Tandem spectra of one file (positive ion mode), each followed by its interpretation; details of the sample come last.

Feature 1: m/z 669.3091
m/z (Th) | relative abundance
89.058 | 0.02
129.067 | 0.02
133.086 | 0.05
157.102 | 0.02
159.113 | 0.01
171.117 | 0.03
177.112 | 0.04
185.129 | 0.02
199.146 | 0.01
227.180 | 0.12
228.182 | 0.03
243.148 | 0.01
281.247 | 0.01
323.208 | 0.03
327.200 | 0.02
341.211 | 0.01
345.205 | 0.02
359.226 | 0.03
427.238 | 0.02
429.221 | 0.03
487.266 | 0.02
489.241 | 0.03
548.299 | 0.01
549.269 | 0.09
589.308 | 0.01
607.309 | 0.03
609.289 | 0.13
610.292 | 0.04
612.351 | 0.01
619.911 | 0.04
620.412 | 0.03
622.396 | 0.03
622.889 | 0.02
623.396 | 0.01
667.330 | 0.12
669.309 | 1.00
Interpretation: Best ion formula, uncertain: C31H50NaO14+. (p = 0.71). Retention time: 5.7 min.
Peaks: m/z 669.309 precursor | m/z 607.309 C30H48NaO11+ | m/z 548.299 C30H44O9+• | m/z 429.221 C23H34NaO6+ | m/z 341.211 C22H29O3+ | m/z 327.200 C14H31O8+ | m/z 323.208 C15H31O7+ | m/z 281.247 C18H33O2+ | m/z 227.180 C17H23+ | m/z 171.117 C13H15+ | m/z 157.102 C12H13+

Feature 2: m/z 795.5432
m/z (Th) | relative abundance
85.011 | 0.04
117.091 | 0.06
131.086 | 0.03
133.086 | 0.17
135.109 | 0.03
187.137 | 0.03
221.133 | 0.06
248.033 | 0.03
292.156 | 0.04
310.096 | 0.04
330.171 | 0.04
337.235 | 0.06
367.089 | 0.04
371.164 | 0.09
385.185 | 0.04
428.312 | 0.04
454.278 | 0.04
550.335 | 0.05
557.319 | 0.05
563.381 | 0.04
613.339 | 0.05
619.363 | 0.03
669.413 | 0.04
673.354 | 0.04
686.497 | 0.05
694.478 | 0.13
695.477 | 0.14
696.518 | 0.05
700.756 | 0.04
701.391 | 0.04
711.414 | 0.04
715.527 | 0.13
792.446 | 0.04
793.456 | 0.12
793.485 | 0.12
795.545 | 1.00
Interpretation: Best ion formula, uncertain: C39H80NaO14+. Another ion of the same compound would help confirm this. Retention time: 5.8 min.

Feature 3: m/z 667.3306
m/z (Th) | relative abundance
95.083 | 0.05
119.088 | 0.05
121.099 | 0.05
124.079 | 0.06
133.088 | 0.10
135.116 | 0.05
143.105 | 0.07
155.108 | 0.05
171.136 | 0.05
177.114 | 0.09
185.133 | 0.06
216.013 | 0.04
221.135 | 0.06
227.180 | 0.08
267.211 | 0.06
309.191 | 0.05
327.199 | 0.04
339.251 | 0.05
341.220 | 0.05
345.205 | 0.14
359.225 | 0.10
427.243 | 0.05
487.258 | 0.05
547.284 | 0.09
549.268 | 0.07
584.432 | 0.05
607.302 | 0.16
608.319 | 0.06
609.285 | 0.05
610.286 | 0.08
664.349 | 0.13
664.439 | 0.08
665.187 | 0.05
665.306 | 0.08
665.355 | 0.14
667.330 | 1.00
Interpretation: Best ion formula, uncertain: C32H52NaO13+. Retention time: 5.7 min.

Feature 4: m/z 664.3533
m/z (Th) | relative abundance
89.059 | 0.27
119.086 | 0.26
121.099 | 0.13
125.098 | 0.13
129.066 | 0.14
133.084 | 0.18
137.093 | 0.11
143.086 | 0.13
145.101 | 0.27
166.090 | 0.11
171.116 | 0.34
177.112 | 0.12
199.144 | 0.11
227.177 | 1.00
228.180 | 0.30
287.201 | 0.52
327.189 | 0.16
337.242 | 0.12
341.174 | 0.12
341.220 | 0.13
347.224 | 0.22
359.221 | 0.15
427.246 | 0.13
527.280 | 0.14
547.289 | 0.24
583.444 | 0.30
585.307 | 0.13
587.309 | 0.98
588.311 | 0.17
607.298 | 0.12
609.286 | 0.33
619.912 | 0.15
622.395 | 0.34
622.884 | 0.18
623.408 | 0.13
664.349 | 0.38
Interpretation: Best ion formula, uncertain: C31H54NO14+. Retention time: 5.7 min.

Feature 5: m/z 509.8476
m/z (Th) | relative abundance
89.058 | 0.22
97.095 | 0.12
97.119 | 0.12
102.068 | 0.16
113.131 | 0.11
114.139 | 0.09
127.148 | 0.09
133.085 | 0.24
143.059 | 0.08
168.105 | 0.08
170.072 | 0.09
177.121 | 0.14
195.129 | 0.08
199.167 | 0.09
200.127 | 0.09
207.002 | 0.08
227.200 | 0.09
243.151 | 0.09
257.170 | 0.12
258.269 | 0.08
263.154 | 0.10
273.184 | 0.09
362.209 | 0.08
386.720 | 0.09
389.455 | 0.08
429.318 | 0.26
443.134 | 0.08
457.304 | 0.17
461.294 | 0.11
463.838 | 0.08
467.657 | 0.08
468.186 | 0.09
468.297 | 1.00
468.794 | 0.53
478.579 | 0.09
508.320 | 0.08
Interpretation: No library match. No confident formula. By mass alone: 127.148 C9H19+. Retention time: 5.7 min.

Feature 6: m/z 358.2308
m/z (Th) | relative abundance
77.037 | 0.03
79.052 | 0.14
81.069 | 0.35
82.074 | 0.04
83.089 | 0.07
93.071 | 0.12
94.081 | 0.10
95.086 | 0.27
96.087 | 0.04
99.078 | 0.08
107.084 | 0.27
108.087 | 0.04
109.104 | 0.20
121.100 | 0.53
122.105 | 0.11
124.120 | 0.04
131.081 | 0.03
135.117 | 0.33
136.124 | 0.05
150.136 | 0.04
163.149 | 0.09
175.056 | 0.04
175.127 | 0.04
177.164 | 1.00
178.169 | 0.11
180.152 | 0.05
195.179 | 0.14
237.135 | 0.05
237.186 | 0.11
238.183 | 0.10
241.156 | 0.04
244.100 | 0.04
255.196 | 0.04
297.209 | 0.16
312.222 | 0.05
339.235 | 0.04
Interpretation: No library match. No confident formula. By mass alone: 135.117 C10H15+, 121.100 C9H13+, 95.086 C7H11+. Retention time: 5.7 min.

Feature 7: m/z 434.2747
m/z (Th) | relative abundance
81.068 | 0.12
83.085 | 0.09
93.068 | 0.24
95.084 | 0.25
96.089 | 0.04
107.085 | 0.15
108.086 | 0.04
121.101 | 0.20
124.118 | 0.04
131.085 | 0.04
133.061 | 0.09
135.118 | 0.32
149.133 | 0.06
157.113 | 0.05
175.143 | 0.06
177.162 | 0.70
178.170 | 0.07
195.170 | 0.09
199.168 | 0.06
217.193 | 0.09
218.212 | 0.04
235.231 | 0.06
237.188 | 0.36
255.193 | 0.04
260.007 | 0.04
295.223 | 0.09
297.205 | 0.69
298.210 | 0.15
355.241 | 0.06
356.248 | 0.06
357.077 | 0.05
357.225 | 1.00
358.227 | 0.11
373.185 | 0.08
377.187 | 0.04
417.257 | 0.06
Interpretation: The ion is C21H40NO8+. This scan alone may not settle the call. Retention time: 5.7 min.

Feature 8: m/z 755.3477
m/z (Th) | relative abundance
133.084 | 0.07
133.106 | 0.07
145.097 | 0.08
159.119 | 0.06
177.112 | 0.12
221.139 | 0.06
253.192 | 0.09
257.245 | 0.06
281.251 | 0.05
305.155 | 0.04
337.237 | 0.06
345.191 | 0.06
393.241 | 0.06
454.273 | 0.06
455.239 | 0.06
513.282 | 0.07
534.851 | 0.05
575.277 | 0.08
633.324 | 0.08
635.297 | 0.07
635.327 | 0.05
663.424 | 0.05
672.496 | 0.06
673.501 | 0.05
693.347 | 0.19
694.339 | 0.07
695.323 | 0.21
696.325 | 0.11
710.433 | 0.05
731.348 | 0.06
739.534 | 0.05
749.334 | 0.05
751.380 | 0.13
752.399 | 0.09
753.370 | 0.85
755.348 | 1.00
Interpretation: Best ion formula, uncertain: C35H56NaO16+. Another ion of the same compound would help confirm this. Retention time: 5.7 min.

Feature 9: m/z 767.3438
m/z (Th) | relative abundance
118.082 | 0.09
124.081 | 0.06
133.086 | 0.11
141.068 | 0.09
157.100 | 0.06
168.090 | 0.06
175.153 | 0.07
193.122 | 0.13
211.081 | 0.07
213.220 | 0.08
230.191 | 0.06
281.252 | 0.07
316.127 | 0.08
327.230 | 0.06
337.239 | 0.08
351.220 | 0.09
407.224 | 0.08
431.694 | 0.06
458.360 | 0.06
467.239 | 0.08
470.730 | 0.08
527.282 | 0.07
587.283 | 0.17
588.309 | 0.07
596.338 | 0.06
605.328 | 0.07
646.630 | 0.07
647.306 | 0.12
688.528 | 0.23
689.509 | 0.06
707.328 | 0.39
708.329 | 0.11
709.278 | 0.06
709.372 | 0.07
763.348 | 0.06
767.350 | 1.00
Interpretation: Best ion formula, uncertain: C36H56NaO16+. This scan alone may not settle the call. (p = 0.73). Retention time: 5.8 min.
Peaks: m/z 767.350 precursor | m/z 587.283 C30H44NaO10+ | m/z 467.239 C26H36NaO6+ | m/z 337.239 C20H33O4+ | m/z 316.127 C16H21NaO5+• | m/z 213.220 C14H29O+ | m/z 211.081 C7H15O7+ | m/z 193.122 C12H17O2+ | m/z 157.100 C12H13+

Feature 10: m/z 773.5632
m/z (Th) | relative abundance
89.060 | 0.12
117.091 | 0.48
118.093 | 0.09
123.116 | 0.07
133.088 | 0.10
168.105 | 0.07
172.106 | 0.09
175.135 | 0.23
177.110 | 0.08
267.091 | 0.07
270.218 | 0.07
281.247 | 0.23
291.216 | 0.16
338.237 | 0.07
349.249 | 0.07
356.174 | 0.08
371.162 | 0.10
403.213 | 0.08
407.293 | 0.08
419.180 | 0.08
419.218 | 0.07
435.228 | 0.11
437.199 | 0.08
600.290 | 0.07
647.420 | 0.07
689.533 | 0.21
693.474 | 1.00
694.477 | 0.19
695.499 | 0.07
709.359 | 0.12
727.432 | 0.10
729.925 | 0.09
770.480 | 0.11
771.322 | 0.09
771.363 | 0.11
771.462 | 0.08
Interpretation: Best ion formula, uncertain: C39H81O14+. This scan alone may not settle the call. (p = 0.73). Retention time: 5.8 min.
Possible structures for C39H80O14 [M+H]+ (probability): CC(O)COC(C)COC(C)COC(C)COC(C)COC(C)COC(C)COC(C)COC(C)COC(C)COC(C)COC(C)COC(C)CO, p=24% | other, p=76%
Peaks: m/z 693.474 C36H69O12+ | m/z 647.420 C30H63O14+ | m/z 407.293 C28H39O2+ | m/z 403.213 C23H31O6+ | m/z 291.216 C15H31O5+ | m/z 281.247 C18H33O2+ | m/z 123.116 C9H15+ | m/z 117.091 C6H13O2+ | m/z 89.060 C4H9O2+

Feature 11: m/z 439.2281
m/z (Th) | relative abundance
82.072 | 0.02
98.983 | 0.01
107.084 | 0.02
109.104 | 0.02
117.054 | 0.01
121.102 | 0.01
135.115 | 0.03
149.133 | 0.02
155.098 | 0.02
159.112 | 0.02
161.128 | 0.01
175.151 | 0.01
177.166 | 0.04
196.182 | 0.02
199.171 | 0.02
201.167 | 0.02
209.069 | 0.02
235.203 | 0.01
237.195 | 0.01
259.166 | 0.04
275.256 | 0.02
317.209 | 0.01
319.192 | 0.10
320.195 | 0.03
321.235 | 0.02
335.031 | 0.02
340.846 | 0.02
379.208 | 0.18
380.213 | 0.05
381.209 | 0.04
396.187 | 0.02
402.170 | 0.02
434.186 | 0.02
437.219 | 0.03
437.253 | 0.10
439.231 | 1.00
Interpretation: The ion is C21H36NaO8+. This scan alone may not settle the call. Retention time: 5.7 min.

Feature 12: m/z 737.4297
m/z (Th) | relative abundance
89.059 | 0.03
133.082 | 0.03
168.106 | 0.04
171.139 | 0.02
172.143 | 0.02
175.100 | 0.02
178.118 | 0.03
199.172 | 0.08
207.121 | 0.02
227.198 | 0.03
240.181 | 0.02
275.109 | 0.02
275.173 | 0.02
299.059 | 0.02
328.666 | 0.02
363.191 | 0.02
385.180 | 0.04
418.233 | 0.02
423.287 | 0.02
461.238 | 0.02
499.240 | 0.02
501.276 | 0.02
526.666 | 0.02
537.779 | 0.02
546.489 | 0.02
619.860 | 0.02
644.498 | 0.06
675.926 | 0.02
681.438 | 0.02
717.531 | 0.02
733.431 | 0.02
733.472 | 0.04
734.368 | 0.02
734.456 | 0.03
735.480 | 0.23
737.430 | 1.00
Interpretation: Best ion formula, uncertain: C34H66NaO15+. Another ion of the same compound would help confirm this. Retention time: 5.7 min.

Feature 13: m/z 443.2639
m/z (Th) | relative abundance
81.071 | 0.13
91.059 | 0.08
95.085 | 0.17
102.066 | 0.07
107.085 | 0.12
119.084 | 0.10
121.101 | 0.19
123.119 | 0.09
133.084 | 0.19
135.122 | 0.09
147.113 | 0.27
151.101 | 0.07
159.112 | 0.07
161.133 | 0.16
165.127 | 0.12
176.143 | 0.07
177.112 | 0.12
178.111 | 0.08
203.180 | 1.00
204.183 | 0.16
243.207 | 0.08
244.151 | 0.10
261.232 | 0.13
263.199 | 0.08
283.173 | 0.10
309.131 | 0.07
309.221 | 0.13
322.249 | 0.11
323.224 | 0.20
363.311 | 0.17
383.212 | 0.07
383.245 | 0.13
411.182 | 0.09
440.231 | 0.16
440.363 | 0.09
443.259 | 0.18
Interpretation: Best ion formula, uncertain: C23H39O8+. (p = 0.81). Retention time: 5.8 min.
Peaks: m/z 443.259 precursor | m/z 383.245 C21H35O6+ | m/z 322.249 C20H34O3+• | m/z 309.221 C22H29O+ | m/z 283.173 C12H27O7+ | m/z 263.199 C17H27O2+ | m/z 203.180 C15H23+ | m/z 165.127 C11H17O+ | m/z 161.133 C12H17+ | m/z 121.101 C9H13+ | m/z 107.085 C8H11+ | m/z 95.085 C7H11+

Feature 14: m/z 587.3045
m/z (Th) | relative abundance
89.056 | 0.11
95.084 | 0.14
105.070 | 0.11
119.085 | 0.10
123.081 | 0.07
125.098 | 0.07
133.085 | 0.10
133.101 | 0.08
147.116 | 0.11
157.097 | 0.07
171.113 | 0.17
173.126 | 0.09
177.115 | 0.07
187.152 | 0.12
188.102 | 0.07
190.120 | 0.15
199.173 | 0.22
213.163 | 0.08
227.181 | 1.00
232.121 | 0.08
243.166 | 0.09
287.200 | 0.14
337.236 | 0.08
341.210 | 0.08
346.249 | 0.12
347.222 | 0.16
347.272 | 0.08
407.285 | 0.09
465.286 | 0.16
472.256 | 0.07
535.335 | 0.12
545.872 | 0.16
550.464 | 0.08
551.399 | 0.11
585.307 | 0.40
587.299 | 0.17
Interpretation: Best ion formula, uncertain: C29H47O12+. This scan alone may not settle the call. Retention time: 5.8 min.

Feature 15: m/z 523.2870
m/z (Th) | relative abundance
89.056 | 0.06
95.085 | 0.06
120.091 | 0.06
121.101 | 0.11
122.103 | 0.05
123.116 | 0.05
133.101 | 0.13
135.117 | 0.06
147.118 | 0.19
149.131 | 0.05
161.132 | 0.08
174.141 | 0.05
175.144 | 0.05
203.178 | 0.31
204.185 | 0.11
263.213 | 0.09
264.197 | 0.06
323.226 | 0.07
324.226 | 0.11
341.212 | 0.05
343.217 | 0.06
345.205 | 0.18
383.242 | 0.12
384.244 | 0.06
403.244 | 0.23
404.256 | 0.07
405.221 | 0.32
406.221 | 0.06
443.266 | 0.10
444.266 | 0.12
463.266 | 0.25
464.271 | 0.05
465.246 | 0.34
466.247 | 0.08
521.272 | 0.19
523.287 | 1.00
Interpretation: Likely formula C26H44O9 ([M+Na]+, ion C26H44NaO9+). Retention time: 5.8 min.

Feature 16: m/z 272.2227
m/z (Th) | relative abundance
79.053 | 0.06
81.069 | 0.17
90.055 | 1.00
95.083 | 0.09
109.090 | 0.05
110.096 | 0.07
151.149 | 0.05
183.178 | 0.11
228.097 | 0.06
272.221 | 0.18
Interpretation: Likely formula C15H29NO3 ([M+H]+, ion C15H30NO3+). This scan alone may not settle the call. (p = 0.80). Retention time: 5.7 min.
Possible structures for C15H29NO3 [M+H]+ (probability): N-Dodecanoyl-N-methylglycine, CCCCCCCCCCCC(=O)N(C)CC(=O)O, p=17% | 2-(dodecanoylamino)propanoic acid, CCCCCCCCCCCC(=O)NC(C)C(=O)O, p=3% | other, p=80%
Peaks: m/z 272.221 precursor | m/z 110.096 C7H12N+ | m/z 90.055 C3H8NO2+ | m/z 81.069 C6H9+

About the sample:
Species: Homo sapiens
Acquired on: maXis
Study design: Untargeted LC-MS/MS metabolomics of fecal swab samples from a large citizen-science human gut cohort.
Run details: extract: 90% ethanol, resuspended in 50% methanol; material: feces
Study: AmericanGut3K dataset
Keywords: Fecal
